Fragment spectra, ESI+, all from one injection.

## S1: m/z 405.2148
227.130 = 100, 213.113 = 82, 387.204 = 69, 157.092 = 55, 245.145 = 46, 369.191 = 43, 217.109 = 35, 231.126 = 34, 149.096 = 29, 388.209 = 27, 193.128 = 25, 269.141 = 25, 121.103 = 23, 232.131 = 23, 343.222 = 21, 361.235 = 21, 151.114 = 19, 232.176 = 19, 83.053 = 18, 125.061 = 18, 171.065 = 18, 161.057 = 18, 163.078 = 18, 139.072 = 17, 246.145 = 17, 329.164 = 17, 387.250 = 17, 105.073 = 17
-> Ion formula probably C19H33O9+. Retention 3.9 min.
Peak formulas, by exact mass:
  121.103 C9H13+
  125.061 C7H9O2+
  149.096 C10H13O+
  151.114 C10H15O+
  163.078 C10H11O2+
  171.065 C8H11O4+
  213.113 C11H17O4+
  217.109 C10H17O5+
  227.130 C12H19O4+
  231.126 C11H19O5+
  269.141 C14H21O5+
  329.164 C16H25O7+ (loss of C3H8O2)
  369.191 C19H29O7+ (loss of 2 H2O)
  387.204 C19H31O8+ (loss of H2O)

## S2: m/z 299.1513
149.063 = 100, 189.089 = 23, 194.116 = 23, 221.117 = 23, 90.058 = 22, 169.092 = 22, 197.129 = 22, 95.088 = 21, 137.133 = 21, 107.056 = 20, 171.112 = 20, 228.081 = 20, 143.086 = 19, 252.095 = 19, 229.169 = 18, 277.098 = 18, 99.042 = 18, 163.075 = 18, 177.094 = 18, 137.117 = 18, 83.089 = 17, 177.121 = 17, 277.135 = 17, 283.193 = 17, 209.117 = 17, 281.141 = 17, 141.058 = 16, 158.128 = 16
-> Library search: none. Formula: undetermined. Neutral losses: H2O to 281.141. Retention 3.6 min.

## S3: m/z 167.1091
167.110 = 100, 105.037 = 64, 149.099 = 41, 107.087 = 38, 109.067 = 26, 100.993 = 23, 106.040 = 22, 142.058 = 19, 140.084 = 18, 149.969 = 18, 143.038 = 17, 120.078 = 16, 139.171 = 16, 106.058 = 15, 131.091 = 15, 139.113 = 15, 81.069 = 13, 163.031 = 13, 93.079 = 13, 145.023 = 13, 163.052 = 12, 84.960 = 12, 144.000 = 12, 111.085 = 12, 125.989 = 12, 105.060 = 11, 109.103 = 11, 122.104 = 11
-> Ion formula probably C10H15O2+. Retention 3.3 min.

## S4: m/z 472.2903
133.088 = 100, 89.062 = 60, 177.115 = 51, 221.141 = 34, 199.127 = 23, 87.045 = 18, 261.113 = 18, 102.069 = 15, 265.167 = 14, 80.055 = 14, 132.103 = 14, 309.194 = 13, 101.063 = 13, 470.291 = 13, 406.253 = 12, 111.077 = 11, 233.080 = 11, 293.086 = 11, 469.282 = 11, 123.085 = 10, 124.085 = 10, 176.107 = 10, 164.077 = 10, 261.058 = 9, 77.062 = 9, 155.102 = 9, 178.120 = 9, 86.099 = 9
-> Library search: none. Formula: undetermined. Small ions: 89.062 C4H9O2+, 87.045 C4H7O2+, 86.099 C5H12N+, 77.062 C3H9O2+. Retention 3.4 min.

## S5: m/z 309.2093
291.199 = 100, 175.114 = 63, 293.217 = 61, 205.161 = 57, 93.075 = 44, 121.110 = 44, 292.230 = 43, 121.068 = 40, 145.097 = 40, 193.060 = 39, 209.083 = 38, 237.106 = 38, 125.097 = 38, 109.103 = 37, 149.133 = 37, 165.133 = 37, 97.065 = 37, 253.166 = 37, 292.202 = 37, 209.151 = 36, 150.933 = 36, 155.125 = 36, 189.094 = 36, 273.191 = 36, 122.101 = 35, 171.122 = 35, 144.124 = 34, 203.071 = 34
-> Ion formula probably C18H29O4+. Some main peaks are unassigned, so the spectrum may be mixed. Retention 3.6 min.

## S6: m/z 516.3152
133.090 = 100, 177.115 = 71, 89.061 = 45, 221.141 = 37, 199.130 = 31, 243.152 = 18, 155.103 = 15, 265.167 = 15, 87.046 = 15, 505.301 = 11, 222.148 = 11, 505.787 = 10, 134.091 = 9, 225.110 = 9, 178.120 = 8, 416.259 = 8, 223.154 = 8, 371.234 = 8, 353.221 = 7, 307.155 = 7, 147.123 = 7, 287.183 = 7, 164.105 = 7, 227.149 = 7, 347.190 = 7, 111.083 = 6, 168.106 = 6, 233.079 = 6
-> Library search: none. Formula: undetermined. Small ions: 111.083 C7H11O+, 89.061 C4H9O2+, 87.046 C4H7O2+. Retention 3.5 min.

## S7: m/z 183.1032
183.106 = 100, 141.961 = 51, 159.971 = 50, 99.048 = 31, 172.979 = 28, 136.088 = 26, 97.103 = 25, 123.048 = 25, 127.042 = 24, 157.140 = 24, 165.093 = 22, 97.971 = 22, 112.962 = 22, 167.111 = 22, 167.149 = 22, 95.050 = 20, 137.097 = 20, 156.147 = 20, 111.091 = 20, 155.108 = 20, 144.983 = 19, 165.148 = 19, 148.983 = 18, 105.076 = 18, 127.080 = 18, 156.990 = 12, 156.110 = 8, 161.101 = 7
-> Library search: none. Formula: undetermined. Neutral losses: H2O to 165.093, CO to 155.108, CH2O2 to 137.097, C3H2O3 to 97.103. Small ions: 97.103 C7H13+. Retention 3.9 min.

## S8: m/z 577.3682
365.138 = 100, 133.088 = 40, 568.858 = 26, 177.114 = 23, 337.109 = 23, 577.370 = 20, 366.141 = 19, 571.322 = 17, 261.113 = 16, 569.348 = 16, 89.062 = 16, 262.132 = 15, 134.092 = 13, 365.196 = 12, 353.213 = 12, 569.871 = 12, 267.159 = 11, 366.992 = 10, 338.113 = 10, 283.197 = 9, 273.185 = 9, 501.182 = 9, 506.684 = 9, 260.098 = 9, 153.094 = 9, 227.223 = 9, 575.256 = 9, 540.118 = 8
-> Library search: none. Ranked ion formulas (unconfirmed): C28H54N2O8P+ (score 0.11, explains 67%). Small ions: 89.062 C4H9O2+. Retention 3.6 min.

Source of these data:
Organism: Homo sapiens
Mass spectrometer: maXis
Preparation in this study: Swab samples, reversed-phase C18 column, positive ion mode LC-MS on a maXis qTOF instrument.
Method: C18 column, positive mode, maXis
Material: skin swab, foot
Dataset: Surferbiome Morocco
